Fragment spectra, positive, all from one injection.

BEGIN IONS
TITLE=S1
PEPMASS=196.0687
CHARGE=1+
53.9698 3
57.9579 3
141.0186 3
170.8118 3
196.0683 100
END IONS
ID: Tentative composition C6H11N3NaO3+. Another ion of the same compound would help confirm this. Elutes at 256 s. Energy setting: 35.

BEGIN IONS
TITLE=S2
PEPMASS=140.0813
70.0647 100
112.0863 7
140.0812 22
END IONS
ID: Ion C6H10N3O+, likely [M+H]+ of C6H9N3O; structure open. Elutes at 249 s. Energy setting: 35.

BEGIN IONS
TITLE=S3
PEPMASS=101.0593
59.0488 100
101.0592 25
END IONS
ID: Ion C5H9O2+, likely [M+H]+ of C5H8O2; structure open. Elutes at 244 s. Energy setting: 35.
Structure candidates for C5H8O2 [M+H]+, most likely first: 0.18 CCC(=O)C(C)=O; 0.06 Allyl acetate, C=CCOC(C)=O; 0.04 but-1-en-2-yl formate, C=C(CC)OC=O; 0.72 something else

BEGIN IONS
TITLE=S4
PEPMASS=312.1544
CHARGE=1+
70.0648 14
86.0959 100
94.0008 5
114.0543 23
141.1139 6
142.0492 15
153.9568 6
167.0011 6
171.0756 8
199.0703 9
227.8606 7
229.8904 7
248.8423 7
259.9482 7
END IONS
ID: Tentative composition C14H22N3O5+. Elutes at 258 s. Energy setting: 35.

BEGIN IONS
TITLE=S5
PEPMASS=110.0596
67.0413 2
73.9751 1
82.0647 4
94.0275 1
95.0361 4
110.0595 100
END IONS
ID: Ion C6H8NO+, likely [M+H]+ of C6H7NO; structure open. Elutes at 256 s. Energy setting: 35.
Structure candidates for C6H7NO [M+H]+, most likely first: 0.37 1-Methyl-2-pyridone, Cn1ccccc1=O; 0.05 Cn1cccc1C=O; 0.58 something else

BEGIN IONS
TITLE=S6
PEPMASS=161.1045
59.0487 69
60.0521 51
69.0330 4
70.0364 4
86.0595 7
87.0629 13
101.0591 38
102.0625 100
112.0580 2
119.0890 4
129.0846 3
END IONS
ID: Not annotated. The spectrum may be mixed. Elutes at 248 s. Energy setting: 35.

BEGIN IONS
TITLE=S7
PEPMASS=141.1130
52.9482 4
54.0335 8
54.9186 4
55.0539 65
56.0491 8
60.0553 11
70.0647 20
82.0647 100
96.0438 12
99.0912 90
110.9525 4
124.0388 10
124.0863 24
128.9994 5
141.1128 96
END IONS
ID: [M+H]+ of C6H12N4; best candidate, uncertain: 2-(4-cyanobutyl)guanidine, N#CCCCCN=C(N)N. Elutes at 245 s. Energy setting: 35.
Structure candidates for C6H12N4 [M+H]+, most likely first: 0.66 2-(4-cyanobutyl)guanidine, N#CCCCCN=C(N)N; 0.34 something else

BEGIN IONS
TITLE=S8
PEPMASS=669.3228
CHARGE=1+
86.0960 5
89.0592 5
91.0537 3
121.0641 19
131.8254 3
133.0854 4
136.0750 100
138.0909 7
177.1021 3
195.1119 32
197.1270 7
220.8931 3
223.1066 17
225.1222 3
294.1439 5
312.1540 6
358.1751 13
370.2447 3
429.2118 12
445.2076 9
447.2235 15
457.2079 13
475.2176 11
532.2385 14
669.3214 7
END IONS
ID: Tentative composition C33H45N6O9+. Elutes at 254 s. Energy setting: 35.
Structure candidates for C33H44N6O9 [M+H]+, most likely first: 0.15 CC(C)CC(NC(=O)C1CCC(=O)N1)C(=O)NC(CO)C(=O)NC(Cc1ccc(O)cc1)C(=O)NCC(=O)NCCc1ccc(O)cc1 (in silico); 0.85 something else

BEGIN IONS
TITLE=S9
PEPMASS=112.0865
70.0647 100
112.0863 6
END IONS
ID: Ion C5H10N3+, likely [M+H]+ of C5H9N3; structure open. Elutes at 250 s. Energy setting: 35.
Structure candidates for C5H9N3 [M+H]+, most likely first: 0.30 2,5-dihydropyrrole-1-carboximidamide, N=C(N)N1CC=CC1; 0.17 pyrrolidin-2-ylcyanamide, N#CNC1CCCN1; 0.53 something else

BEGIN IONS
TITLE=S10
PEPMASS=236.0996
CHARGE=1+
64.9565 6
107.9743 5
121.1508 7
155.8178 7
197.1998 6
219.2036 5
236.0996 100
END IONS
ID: The ion is C9H15N3NaO3+. Another ion of the same compound would help confirm this. Elutes at 258 s. Energy setting: 35.

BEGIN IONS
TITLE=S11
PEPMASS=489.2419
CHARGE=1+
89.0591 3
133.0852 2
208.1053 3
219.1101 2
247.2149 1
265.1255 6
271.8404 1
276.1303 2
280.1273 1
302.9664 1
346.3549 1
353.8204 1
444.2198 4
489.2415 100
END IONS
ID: Neutral losses: CH3NO to 444.2198. Elutes at 254 s. Energy setting: 35.

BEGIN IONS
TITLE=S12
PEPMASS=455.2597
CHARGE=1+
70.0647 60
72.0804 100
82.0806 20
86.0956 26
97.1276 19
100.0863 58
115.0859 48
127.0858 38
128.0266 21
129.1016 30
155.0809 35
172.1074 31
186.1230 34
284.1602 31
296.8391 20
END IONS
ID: No annotation. Elutes at 260 s. Energy setting: 35.

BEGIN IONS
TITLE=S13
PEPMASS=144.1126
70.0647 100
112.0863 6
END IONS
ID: Main product ions: 112.0863 C5H10N3+, 70.0647 C4H8N+. Ion C6H14N3O+, likely [M+H]+ of C6H13N3O; structure open. Elutes at 249 s. Energy setting: 35.
Structure candidates for C6H13N3O [M+H]+, most likely first: 0.46 2-methoxypyrrolidine-1-carboximidamide, COC1CCCN1C(=N)N; 0.54 something else

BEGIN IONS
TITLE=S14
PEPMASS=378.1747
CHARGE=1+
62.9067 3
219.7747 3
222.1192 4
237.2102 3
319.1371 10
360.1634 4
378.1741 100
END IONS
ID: [M+H]+ of C16H27NO9; best candidate, uncertain: COCCOCCOCCOCCOCCC(=O)ON1C(=O)CCC1=O. A better scan would help confirm this. Elutes at 256 s. Energy setting: 35.
Structure candidates for C16H27NO9 [M+H]+, most likely first: 0.56 COCCOCCOCCOCCOCCC(=O)ON1C(=O)CCC1=O; 0.44 something else

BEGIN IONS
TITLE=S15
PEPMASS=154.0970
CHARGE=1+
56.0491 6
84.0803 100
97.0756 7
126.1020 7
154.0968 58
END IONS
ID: Ion C7H12N3O+, likely [M+H]+ of C7H11N3O; structure open. Elutes at 253 s. Energy setting: 35.
Structure candidates for C7H11N3O [M+H]+, most likely first: 0.43 3-amino-6,7,8,8a-tetrahydro-5H-imidazo[1,5-a]pyridin-1-one, NC1=NC(=O)C2CCCCN12; 0.03 NC1=NC(=O)N2CCCCC12 (in silico); 0.54 something else

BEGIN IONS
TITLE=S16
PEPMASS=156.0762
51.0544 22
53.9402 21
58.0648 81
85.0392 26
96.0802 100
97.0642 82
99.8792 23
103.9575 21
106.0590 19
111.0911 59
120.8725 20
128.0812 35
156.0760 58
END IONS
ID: The ion is C6H10N3O2+. Elutes at 257 s. Energy setting: 35.

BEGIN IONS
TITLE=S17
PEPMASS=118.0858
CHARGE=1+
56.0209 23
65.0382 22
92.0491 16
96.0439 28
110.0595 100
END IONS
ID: The ion is C5H12NO2+. Some main peaks are unassigned, so the spectrum may be mixed. Elutes at 245 s. Energy setting: 35.

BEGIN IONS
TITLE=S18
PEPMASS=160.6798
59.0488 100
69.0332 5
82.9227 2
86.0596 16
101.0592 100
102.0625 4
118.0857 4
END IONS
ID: Unassigned. The spectrum may be mixed. Elutes at 249 s. Energy setting: 35.

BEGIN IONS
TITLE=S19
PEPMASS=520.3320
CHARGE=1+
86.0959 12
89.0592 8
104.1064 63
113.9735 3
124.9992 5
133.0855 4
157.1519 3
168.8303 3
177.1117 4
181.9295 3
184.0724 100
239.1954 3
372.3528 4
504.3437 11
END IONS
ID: No annotation. Elutes at 253 s. Energy setting: 35.

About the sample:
Source: Homo sapiens
Mass spectrometer: Obitrap ID-X Tribrid
Study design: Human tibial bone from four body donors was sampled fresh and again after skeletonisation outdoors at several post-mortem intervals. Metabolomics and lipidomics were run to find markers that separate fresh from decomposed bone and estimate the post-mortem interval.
Decomposition stage: Fresh
Method: HILIC, positive ESI, metabolomics
Clinical group: deceased body donor
Time: 2-10 days (fresh, pre-placement)
Material: tibial bone
Project: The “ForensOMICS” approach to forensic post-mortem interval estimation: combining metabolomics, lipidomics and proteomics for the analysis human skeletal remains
